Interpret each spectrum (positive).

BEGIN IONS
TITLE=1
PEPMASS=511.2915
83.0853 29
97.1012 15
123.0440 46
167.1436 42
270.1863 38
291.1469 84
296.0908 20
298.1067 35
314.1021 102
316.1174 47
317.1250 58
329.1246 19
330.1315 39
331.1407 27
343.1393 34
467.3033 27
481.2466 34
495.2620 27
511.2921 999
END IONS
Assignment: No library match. Ranked ion formulas (unconfirmed): C28H39N4O5+ (score 0.28, explains 89%). By mass alone: 167.1436 C11H19O+, 123.0440 C7H7O2+, 97.1012 C7H13+, 83.0853 C6H11+. tR 10.1 min.

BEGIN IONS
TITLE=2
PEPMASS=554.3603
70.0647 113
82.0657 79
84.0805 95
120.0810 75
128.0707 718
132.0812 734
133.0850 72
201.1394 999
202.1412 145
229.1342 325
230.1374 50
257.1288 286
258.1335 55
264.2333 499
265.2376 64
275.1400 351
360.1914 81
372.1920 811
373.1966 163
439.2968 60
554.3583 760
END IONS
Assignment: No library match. No confident formula. By mass alone: 132.0812 C9H10N+, 128.0707 C6H10NO2+, 120.0810 C8H10N+, 84.0805 C5H10N+, 82.0657 C5H8N+, 70.0647 C4H8N+. tR 10.0 min.

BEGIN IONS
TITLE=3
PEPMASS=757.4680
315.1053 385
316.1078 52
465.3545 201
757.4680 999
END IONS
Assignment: Tentative composition C38H70NaO13+. A better scan would help confirm this. Estimated probability 0.73. tR 15.9 min.
Structure candidates for C38H70O13 [M+Na]+, most likely first: 0.13 CCCCCCCCCCCC(CC(=O)OC(CCCCCCCCC)CC(=O)O)OC1OC(C)C(O)C(O)C1OC1OC(C)C(O)C(O)C1O (in silico) | 0.87 something else
Assigned peaks: 315.1053: C12H20NaO8+ | 465.3545: C26H50NaO5+ | 757.4680: C38H70NaO13+ precursor

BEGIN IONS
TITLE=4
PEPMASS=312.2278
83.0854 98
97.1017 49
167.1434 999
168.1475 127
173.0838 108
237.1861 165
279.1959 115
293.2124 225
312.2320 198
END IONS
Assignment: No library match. Ranked ion formulas (unconfirmed): C16H30N3O3+ (score 0.13, explains 45%). By mass alone: 167.1434 C11H19O+, 83.0854 C6H11+. tR 14.1 min.

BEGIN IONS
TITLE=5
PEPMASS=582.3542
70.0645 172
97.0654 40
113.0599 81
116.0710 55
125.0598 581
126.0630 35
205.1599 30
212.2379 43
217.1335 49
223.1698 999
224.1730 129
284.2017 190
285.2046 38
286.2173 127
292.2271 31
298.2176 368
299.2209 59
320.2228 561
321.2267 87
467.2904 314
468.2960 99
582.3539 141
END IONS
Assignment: C33H48N3O6+; most likely C33H47N3O6 as [M+H]+. No structure assigned. Estimated probability 0.71. tR 11.8 min.
Assigned peaks: 70.0645: C4H8N+ | 113.0599: C6H9O2+ | 116.0710: C5H10NO2+ | 125.0598: C7H9O2+ | 212.2379: C14H30N+ | 217.1335: C13H17N2O+ | 223.1698: C14H23O2+ | 284.2017: C19H26NO+ | 286.2173: C19H28NO+ | 298.2176: C20H28NO+ | 320.2228: C19H30NO3+ | 467.2904: C28H39N2O4+ (loss of C5H9NO2) | 582.3539: C33H48N3O6+ precursor

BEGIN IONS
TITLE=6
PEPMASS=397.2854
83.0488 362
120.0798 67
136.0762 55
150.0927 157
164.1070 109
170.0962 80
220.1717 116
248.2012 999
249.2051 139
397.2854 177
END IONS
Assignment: Tentative composition C25H37N2O2+. Estimated probability 0.67. tR 13.7 min.
Assigned peaks: 83.0488: C5H7O+ | 120.0798: C8H10N+ | 136.0762: C8H10NO+ | 164.1070: C10H14NO+ | 170.0962: C12H12N+ | 248.2012: C16H26NO+ (loss of C9H11NO) | 397.2854: C25H37N2O2+ precursor

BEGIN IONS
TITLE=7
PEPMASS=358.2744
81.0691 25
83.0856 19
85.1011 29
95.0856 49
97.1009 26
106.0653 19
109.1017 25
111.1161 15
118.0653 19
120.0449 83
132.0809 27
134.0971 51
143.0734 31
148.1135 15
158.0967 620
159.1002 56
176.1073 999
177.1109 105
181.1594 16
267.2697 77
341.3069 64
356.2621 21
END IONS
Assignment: Tentative composition C23H36NO2+. Estimated probability 0.61. tR 16.5 min.
Assigned peaks: 95.0856: C7H11+ | 120.0449: C7H6NO+ | 134.0971: C9H12N+ | 158.0967: C11H12N+ | 176.1073: C11H14NO+ (loss of C12H22O)

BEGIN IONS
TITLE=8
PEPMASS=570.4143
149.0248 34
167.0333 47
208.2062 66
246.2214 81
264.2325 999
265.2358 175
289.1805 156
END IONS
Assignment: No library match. Ranked ion formulas (unconfirmed): C35H56NO5+ (score 0.33, explains 78%). tR 18.5 min.

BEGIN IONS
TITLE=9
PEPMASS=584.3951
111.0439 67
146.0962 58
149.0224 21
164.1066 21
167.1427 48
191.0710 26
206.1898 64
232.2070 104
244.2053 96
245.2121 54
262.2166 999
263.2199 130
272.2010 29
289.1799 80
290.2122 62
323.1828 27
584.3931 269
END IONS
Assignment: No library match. No confident formula. By mass alone: 146.0962 C10H12N+, 111.0439 C6H7O2+. tR 17.6 min.

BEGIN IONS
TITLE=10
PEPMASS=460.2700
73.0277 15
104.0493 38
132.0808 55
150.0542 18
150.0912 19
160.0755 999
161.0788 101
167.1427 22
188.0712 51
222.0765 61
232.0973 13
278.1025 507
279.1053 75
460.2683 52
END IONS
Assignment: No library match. Ranked ion formulas (unconfirmed): C26H38NO6+ (score 0.84, explains 78%). If C26H38NO6+: peaks explained: 278.1025 C14H16NO5+, 222.0765 C11H12NO4+, 188.0712 C11H10NO2+, 160.0755 C10H10NO+, 132.0808 C9H10N+. tR 13.9 min.

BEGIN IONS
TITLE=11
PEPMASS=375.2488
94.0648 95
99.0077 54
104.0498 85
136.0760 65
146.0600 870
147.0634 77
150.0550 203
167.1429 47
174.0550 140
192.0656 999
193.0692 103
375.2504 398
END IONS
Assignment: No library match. No confident formula. By mass alone: 136.0760 C8H10NO+, 104.0498 C7H6N+, 99.0077 C4H3O3+, 94.0648 C6H8N+. tR 13.1 min.

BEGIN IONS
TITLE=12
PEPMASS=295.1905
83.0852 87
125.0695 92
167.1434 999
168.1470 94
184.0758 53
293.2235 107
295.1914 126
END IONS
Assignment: Tentative composition C17H27O4+. Estimated probability 0.64. tR 10.1 min.
Assigned peaks: 83.0852: C6H11+ | 167.1434: C11H19O+ (loss of C6H8O3) | 295.1914: C17H27O4+ precursor

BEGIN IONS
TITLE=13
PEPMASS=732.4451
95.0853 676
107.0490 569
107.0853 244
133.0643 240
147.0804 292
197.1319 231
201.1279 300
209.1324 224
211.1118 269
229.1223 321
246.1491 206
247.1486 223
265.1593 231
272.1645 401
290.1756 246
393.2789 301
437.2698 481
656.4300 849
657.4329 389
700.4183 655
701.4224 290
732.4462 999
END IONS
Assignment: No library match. Ranked ion formulas (unconfirmed): C37H67NO11P+ (score 0.41, explains 95%). Mass differences fit CH4O to 700.4183. By mass alone: 107.0853 C8H11+, 107.0490 C7H7O+, 95.0853 C7H11+. tR 10.8 min.

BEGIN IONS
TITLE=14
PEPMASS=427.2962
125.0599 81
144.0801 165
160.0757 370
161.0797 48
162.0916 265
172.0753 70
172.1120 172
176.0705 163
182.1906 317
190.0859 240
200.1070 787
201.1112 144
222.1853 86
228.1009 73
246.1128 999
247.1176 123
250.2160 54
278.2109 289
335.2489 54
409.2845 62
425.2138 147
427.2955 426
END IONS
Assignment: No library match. Ranked ion formulas (unconfirmed): C26H39N2O3+ (score 0.86, explains 80%). The first would be C26H38N2O3 as [M+H]+. If C26H39N2O3+: fragments: 409.2845 C26H37N2O2+, 335.2489 C23H31N2+, 278.2109 C17H28NO2+, 250.2160 C16H28NO+, 246.1128 C14H16NO3+, 228.1009 C14H14NO2+, 222.1853 C14H24NO+, 200.1070 C13H14NO+, 190.0859 C11H12NO2+, 182.1906 C12H24N+, 176.0705 C10H10NO2+, 172.1120 C12H14N+, 172.0753 C11H10NO+, 162.0916 C10H12NO+, 160.0757 C10H10NO+, 144.0801 C10H10N+, 125.0599 C7H9O2+. tR 14.0 min.

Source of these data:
Species: Burkholderia thailandensis
Instrument: impact II
Run details: material: bacterial culture extract
